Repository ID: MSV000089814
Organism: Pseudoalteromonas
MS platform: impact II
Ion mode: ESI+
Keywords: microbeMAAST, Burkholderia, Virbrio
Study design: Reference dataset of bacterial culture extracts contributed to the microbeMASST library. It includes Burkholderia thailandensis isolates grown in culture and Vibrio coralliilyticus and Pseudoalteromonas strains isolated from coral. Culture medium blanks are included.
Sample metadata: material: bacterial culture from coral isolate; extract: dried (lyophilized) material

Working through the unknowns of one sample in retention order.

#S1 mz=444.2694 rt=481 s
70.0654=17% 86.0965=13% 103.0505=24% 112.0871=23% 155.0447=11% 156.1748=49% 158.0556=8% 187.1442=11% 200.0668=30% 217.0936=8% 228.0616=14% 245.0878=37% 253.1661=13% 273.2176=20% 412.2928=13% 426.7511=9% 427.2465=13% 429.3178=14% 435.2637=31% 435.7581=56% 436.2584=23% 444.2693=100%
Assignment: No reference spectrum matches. No confident formula. Fragments with one fitting formula: 156.1748 C10H22N+, 155.0447 C6H7N2O3+, 112.0871 C5H10N3+, 103.0505 C3H7N2O2+, 86.0965 C5H12N+, 70.0654 C4H8N+.

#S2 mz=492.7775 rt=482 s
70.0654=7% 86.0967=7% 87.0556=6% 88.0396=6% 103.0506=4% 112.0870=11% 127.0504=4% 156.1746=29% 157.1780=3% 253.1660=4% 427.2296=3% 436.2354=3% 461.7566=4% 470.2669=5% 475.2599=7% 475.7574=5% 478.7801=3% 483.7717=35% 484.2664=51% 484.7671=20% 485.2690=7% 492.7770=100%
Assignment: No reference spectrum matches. No confident formula. Fragments with one fitting formula: 156.1746 C10H22N+, 127.0504 C5H7N2O2+, 112.0870 C5H10N3+, 103.0506 C3H7N2O2+, 88.0396 C3H6NO2+, 87.0556 C3H7N2O+, 86.0967 C5H12N+, 70.0654 C4H8N+.

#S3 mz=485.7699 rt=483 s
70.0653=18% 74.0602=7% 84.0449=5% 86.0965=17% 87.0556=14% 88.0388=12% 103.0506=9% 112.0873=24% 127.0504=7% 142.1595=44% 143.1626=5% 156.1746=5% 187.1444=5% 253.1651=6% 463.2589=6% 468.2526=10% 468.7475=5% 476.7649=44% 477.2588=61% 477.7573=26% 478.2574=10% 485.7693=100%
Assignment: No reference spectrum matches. No confident formula. Fragments with one fitting formula: 156.1746 C10H22N+, 142.1595 C9H20N+, 127.0504 C5H7N2O2+, 112.0873 C5H10N3+, 103.0506 C3H7N2O2+, 88.0388 C3H6NO2+, 87.0556 C3H7N2O+, 86.0965 C5H12N+, 74.0602 C3H8NO+, 70.0653 C4H8N+.

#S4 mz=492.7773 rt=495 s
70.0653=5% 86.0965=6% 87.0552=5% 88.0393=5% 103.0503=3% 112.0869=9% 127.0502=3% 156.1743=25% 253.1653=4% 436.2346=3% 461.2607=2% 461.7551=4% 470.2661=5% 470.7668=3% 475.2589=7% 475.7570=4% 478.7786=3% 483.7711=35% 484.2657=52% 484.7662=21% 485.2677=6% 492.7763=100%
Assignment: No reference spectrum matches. No confident formula. Fragments with one fitting formula: 156.1743 C10H22N+, 127.0502 C5H7N2O2+, 112.0869 C5H10N3+, 103.0503 C3H7N2O2+, 88.0393 C3H6NO2+, 87.0552 C3H7N2O+, 86.0965 C5H12N+, 70.0653 C4H8N+.

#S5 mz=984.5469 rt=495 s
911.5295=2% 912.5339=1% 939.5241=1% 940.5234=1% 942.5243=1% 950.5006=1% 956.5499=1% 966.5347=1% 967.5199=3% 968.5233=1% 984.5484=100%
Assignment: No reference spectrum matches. No confident formula. Precursor loses NH3 to 967.5199, H2O to 966.5347, CH3NO to 939.5241.

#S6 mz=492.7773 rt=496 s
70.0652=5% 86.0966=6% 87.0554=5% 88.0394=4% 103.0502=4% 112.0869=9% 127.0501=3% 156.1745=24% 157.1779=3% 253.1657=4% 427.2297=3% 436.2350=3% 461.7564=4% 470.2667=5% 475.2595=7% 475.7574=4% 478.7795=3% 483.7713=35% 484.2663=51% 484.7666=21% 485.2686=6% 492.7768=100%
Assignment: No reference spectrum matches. No confident formula. Fragments with one fitting formula: 156.1745 C10H22N+, 127.0501 C5H7N2O2+, 112.0869 C5H10N3+, 103.0502 C3H7N2O2+, 88.0394 C3H6NO2+, 87.0554 C3H7N2O+, 86.0966 C5H12N+, 70.0652 C4H8N+.

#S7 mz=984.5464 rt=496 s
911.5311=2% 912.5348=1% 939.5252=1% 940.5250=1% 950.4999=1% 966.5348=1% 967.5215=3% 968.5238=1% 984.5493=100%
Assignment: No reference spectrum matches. No confident formula. Precursor loses NH3 to 967.5215, H2O to 966.5348, CH3NO to 939.5252.

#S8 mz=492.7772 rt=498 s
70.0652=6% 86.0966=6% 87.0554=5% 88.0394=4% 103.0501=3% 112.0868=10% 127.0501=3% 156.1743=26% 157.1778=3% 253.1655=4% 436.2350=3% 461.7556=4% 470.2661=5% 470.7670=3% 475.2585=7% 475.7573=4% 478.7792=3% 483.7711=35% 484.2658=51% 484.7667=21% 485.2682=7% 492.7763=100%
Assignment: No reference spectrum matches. No confident formula. Fragments with one fitting formula: 156.1743 C10H22N+, 127.0501 C5H7N2O2+, 112.0868 C5H10N3+, 103.0501 C3H7N2O2+, 88.0394 C3H6NO2+, 87.0554 C3H7N2O+, 86.0966 C5H12N+, 70.0652 C4H8N+.

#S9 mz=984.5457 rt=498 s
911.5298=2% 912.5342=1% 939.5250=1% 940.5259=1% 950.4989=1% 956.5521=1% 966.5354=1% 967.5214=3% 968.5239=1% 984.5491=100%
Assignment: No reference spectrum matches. No confident formula. Precursor loses NH3 to 967.5214, H2O to 966.5354, CO to 956.5521, CH3NO to 939.5250.

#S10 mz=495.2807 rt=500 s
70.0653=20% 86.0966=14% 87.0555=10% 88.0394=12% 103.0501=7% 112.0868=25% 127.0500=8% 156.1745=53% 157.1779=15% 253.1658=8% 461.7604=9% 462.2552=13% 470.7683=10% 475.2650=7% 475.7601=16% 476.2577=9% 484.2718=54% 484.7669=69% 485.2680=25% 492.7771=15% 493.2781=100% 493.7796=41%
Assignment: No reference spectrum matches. No confident formula. Fragments with one fitting formula: 156.1745 C10H22N+, 127.0500 C5H7N2O2+, 112.0868 C5H10N3+, 103.0501 C3H7N2O2+, 88.0394 C3H6NO2+, 87.0555 C3H7N2O+, 86.0966 C5H12N+, 70.0653 C4H8N+.

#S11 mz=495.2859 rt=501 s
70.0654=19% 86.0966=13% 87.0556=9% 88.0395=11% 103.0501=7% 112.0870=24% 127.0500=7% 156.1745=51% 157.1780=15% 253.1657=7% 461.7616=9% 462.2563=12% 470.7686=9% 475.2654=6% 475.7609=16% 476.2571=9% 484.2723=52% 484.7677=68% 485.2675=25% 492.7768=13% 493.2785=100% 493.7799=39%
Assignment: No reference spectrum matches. No confident formula. Fragments with one fitting formula: 156.1745 C10H22N+, 127.0500 C5H7N2O2+, 112.0870 C5H10N3+, 103.0501 C3H7N2O2+, 88.0395 C3H6NO2+, 87.0556 C3H7N2O+, 86.0966 C5H12N+, 70.0654 C4H8N+.

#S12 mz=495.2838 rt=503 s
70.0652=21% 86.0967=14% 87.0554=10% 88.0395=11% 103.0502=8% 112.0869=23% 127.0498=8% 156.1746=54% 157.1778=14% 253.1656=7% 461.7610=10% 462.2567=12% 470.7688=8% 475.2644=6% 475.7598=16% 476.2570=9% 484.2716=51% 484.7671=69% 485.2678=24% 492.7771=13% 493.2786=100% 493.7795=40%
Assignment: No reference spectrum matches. No confident formula. Fragments with one fitting formula: 156.1746 C10H22N+, 127.0498 C5H7N2O2+, 112.0869 C5H10N3+, 103.0502 C3H7N2O2+, 88.0395 C3H6NO2+, 87.0554 C3H7N2O+, 86.0967 C5H12N+, 70.0652 C4H8N+.

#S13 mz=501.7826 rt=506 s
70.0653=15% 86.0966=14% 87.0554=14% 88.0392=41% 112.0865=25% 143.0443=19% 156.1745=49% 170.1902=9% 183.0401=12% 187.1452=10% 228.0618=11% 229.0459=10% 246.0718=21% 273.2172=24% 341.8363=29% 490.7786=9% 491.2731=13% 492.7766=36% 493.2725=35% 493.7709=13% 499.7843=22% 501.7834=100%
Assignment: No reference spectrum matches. No confident formula. Fragments with one fitting formula: 170.1902 C11H24N+, 156.1745 C10H22N+, 112.0865 C5H10N3+, 88.0392 C3H6NO2+, 87.0554 C3H7N2O+, 86.0966 C5H12N+, 70.0653 C4H8N+.

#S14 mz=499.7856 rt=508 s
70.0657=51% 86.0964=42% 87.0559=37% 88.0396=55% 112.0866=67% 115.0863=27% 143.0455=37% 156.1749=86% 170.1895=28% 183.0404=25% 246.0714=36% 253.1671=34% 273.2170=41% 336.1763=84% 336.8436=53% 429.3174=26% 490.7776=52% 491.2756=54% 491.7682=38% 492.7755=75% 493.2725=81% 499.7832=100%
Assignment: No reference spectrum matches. No confident formula. Fragments with one fitting formula: 156.1749 C10H22N+, 143.0455 C5H7N2O3+, 115.0863 C5H11N2O+, 112.0866 C5H10N3+, 88.0396 C3H6NO2+, 86.0964 C5H12N+.

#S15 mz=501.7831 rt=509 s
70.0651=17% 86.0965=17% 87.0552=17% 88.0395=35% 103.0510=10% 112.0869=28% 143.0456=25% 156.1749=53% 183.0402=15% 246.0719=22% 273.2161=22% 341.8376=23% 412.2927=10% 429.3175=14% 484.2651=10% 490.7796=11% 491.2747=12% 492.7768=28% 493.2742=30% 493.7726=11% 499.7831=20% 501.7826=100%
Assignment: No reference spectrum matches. No confident formula. Fragments with one fitting formula: 156.1749 C10H22N+, 143.0456 C5H7N2O3+, 112.0869 C5H10N3+, 88.0395 C3H6NO2+, 87.0552 C3H7N2O+, 86.0965 C5H12N+, 70.0651 C4H8N+.

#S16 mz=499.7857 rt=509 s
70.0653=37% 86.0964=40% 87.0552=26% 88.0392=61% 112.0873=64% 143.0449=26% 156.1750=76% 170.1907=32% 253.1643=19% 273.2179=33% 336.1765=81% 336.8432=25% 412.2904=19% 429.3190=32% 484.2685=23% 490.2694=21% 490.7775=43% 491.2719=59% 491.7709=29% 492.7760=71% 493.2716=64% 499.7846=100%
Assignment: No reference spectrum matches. No confident formula. Fragments with one fitting formula: 170.1907 C11H24N+, 156.1750 C10H22N+, 143.0449 C5H7N2O3+, 112.0873 C5H10N3+, 88.0392 C3H6NO2+, 87.0552 C3H7N2O+, 86.0964 C5H12N+, 70.0653 C4H8N+.

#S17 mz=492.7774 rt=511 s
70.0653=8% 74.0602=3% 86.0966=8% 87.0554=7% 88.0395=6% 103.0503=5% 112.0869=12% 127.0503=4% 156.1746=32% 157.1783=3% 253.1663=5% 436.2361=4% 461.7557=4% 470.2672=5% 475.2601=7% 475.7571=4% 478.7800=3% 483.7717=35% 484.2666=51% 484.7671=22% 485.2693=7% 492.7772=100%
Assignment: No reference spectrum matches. No confident formula. Fragments with one fitting formula: 156.1746 C10H22N+, 127.0503 C5H7N2O2+, 112.0869 C5H10N3+, 103.0503 C3H7N2O2+, 88.0395 C3H6NO2+, 87.0554 C3H7N2O+, 86.0966 C5H12N+, 74.0602 C3H8NO+, 70.0653 C4H8N+.

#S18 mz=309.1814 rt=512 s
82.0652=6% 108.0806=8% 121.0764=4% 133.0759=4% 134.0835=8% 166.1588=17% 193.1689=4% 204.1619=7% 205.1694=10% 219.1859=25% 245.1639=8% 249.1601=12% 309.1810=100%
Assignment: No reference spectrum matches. Formula candidates: C16H25N2O4+, score 0.25. Precursor loses C2H4O2 to 249.1601. Fragments with one fitting formula: 166.1588 C11H20N+, 133.0759 C8H9N2+, 121.0764 C7H9N2+, 108.0806 C7H10N+, 82.0652 C5H8N+.

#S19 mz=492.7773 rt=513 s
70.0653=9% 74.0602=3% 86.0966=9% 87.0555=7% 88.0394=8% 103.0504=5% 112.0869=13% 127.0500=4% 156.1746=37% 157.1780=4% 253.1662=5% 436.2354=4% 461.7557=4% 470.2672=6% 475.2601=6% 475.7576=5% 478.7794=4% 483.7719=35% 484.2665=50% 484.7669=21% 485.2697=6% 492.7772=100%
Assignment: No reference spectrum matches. No confident formula. Fragments with one fitting formula: 156.1746 C10H22N+, 127.0500 C5H7N2O2+, 112.0869 C5H10N3+, 103.0504 C3H7N2O2+, 88.0394 C3H6NO2+, 87.0555 C3H7N2O+, 86.0966 C5H12N+, 74.0602 C3H8NO+, 70.0653 C4H8N+.

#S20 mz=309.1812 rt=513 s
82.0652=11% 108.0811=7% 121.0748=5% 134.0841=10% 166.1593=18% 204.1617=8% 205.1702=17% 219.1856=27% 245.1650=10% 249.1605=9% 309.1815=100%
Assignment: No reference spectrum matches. Formula candidates: C16H25N2O4+, score 0.42. Precursor loses C2H4O2 to 249.1605, CH2O2 + H2O to 245.1650. Fragments with one fitting formula: 166.1593 C11H20N+, 108.0811 C7H10N+, 82.0652 C5H8N+.

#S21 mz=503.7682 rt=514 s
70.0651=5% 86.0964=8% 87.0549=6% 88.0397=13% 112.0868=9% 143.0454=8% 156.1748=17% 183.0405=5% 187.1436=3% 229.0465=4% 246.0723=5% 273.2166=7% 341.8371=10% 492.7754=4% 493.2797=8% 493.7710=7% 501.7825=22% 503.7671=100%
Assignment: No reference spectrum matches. No confident formula. Fragments with one fitting formula: 156.1748 C10H22N+, 143.0454 C5H7N2O3+, 112.0868 C5H10N3+, 88.0397 C3H6NO2+, 87.0549 C3H7N2O+, 86.0964 C5H12N+, 70.0651 C4H8N+.

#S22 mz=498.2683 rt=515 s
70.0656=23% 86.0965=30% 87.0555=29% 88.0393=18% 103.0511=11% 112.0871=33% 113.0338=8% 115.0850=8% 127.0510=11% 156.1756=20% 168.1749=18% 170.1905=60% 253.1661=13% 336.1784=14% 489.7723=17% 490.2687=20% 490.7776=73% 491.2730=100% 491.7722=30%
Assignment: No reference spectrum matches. No confident formula. Fragments with one fitting formula: 170.1905 C11H24N+, 168.1749 C11H22N+, 112.0871 C5H10N3+, 88.0393 C3H6NO2+, 87.0555 C3H7N2O+, 86.0965 C5H12N+, 70.0656 C4H8N+.
